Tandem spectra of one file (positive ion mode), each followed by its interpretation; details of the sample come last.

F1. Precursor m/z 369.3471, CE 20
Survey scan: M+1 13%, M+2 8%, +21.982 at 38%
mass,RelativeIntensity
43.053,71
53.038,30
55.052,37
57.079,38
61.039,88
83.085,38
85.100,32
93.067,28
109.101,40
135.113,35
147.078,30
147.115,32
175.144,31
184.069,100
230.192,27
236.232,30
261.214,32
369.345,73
Ion formula probably C27H45+. A better scan would help confirm this. Much of the strong signal is not assigned to this ion. Eluted at 14.7 min.

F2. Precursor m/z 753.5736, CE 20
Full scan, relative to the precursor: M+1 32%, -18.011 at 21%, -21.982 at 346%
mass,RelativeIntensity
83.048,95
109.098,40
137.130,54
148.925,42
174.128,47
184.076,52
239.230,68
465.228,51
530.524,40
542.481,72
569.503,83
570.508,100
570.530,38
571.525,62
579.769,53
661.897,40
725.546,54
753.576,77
Ion formula probably C41H83N2NaO6P+. Another ion of the same compound would help confirm this. Eluted at 14.7 min.

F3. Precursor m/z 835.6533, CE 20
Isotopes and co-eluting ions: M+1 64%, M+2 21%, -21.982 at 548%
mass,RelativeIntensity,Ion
98.982,24,
105.073,21,
126.053,21,
184.072,58,
353.224,18,
389.294,24,
652.534,23,
652.590,100,
653.592,41,
725.552,22,
773.543,21,
777.583,22,C43H83N2NaO6P+ loss of C4H10
794.924,25,
799.634,21,
805.128,30,
833.585,31,
833.637,18,
835.659,66,C47H93N2NaO6P+ (precursor)
Likely the lipid SM 42:2;O2 (C47H93N2O6P, [M+Na]+). Another ion of the same compound would help confirm this. Eluted at 14.8 min.

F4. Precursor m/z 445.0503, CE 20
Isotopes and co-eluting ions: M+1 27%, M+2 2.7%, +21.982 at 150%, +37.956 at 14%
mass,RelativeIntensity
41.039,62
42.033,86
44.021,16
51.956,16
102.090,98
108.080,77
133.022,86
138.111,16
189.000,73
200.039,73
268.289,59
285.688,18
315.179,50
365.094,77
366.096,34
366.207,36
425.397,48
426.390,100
Neutral losses: SO3 to 365.094. Fragments with one fitting formula: 42.033 C2H4N+, 41.039 C3H5+. Eluted at 14.8 min.

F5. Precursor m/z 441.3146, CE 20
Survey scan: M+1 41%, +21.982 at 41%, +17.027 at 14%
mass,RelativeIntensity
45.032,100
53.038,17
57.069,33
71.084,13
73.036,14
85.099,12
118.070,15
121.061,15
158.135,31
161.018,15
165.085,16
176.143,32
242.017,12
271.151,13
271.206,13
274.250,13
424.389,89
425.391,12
Fragments with one fitting formula: 71.084 C5H11+, 57.069 C4H9+, 45.032 C2H5O+. Eluted at 14.8 min.

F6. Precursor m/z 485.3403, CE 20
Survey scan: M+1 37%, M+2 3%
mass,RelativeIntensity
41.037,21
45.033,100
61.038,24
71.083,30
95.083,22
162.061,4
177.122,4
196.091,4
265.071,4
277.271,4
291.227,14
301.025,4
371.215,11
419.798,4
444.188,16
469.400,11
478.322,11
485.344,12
Fragments with one fitting formula: 45.033 C2H5O+, 41.037 C3H5+. Eluted at 14.8 min.

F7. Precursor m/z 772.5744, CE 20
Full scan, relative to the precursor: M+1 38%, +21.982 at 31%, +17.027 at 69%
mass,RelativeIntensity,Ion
60.081,7,C3H10N+
118.048,7,C4H8NO3+
124.998,10,C2H6O4P+
162.953,6,
184.071,100,C5H15NO4P+
185.077,6,
230.139,5,C11H20NO4+
587.533,4,
598.699,7,
603.531,7,C39H71O4+
617.863,5,
720.524,7,C42H75NO6P+ loss of CH8O2
725.549,6,C42H78O7P+ loss of CH5NO
749.503,4,
760.572,8,
770.569,6,
770.630,6,
772.575,19,C43H83NO8P+ (precursor)
Likely formula C43H82NO8P ([M+H]+, ion C43H83NO8P+). Eluted at 14.8 min.

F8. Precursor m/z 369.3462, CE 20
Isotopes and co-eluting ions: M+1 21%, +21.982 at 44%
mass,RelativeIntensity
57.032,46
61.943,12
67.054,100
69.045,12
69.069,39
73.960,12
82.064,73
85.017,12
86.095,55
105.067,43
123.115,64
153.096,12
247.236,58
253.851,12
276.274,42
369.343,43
Ranked ion formulas (unconfirmed): C22H45N2O2+ (73% of fragment height). If right, neutral C22H44N2O2, [M+H]+. Under C22H45N2O2+: assigned ions: 247.236 C13H31N2O2+, 123.115 C9H15+, 105.067 C3H9N2O2+, 86.095 C5H12N+, 82.064 C5H8N+, 69.069 C5H9+, 69.045 C3H5N2+, 67.054 C5H7+, 57.032 C3H5O+. Eluted at 14.8 min.

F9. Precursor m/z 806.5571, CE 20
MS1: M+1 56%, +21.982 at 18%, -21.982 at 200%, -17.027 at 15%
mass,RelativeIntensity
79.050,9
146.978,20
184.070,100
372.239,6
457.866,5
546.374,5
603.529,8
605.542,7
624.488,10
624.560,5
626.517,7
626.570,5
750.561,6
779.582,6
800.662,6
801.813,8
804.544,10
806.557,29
Ion formula probably C46H81NO8P+. Eluted at 14.8 min.

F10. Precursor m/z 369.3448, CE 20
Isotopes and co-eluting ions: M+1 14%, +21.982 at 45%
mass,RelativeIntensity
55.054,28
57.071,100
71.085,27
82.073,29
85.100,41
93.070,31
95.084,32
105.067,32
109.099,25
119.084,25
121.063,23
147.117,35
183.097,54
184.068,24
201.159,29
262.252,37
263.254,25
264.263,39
Ion formula probably C27H45+. A better scan would help confirm this. Much of the strong signal is not assigned to this ion. Eluted at 14.8 min.

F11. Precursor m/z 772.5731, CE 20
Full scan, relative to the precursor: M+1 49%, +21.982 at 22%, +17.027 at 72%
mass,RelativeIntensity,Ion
56.049,5,C3H6N+
86.096,6,C5H12N+
124.997,3,
144.061,6,
184.070,100,
184.143,5,
185.075,9,
194.999,5,
322.792,4,
383.328,3,
419.250,6,
623.305,4,
631.556,5,
679.227,3,
758.536,8,
764.545,3,
770.589,9,
772.574,37,C43H83NO8P+ (precursor)
Ion formula probably C43H83NO8P+. Class: Glycerophospholipids. A better scan would help confirm this. Eluted at 14.8 min.

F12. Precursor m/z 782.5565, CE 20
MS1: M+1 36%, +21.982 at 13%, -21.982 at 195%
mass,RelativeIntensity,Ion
86.096,4,C5H12N+
95.084,4,
124.998,4,
146.978,9,
166.061,3,
184.071,100,
185.080,3,
186.077,3,
188.919,2,
467.241,3,
549.291,2,
577.508,3,
599.488,2,
666.475,2,
721.474,3,
780.542,7,
782.555,29,C42H82NNaO8P+ (precursor)
Ion formula probably C42H82NNaO8P+. Class: Glycerophospholipids. Another ion of the same compound would help confirm this. Eluted at 14.8 min.

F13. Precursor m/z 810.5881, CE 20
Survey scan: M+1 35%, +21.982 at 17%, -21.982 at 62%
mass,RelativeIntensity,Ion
124.996,7,
146.981,5,
166.060,2,
184.071,100,C5H15NO4P+
267.264,3,
626.573,2,
808.568,8,
810.587,16,C46H85NO8P+ (precursor)
Likely formula C46H84NO8P ([M+H]+, ion C46H85NO8P+). Class: Glycerophospholipids. A better scan would help confirm this. Eluted at 14.8 min.

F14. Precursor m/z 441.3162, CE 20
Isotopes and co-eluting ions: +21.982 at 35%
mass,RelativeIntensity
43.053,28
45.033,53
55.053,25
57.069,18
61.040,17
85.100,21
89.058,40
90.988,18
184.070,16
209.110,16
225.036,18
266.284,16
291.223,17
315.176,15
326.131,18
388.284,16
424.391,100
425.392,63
Fragments with one fitting formula: 89.058 C4H9O2+, 85.100 C6H13+, 57.069 C4H9+, 55.053 C4H7+, 45.033 C2H5O+, 43.053 C3H7+. Eluted at 14.8 min.

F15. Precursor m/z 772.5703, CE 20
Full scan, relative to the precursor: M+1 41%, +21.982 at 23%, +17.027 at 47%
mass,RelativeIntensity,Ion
57.069,9,C4H9+
60.080,6,C3H10N+
146.980,4,
184.070,100,C5H15NO4P+
185.073,12,
194.999,7,
339.283,5,
369.346,11,C27H45+
399.054,7,
462.928,5,
467.026,7,
511.361,7,
578.512,4,C36H68NO4+
633.526,4,
656.553,5,
707.564,4,
770.581,8,
772.572,28,
Ion formula probably C43H83NO8P+. Eluted at 14.8 min.

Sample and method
Organism: Homo sapiens
Acquired on: Bruker TIMS tof MS
Material: urine
Extract: untreated raw urine
Sample metadata: sample source: Urine; chromatography: Reversed phase; Bruker Intensity Solo 1.8 C18-2 (2.1 × 100 mm 1.8 μm 90 Å); factor: Metabolite peak Area
Title: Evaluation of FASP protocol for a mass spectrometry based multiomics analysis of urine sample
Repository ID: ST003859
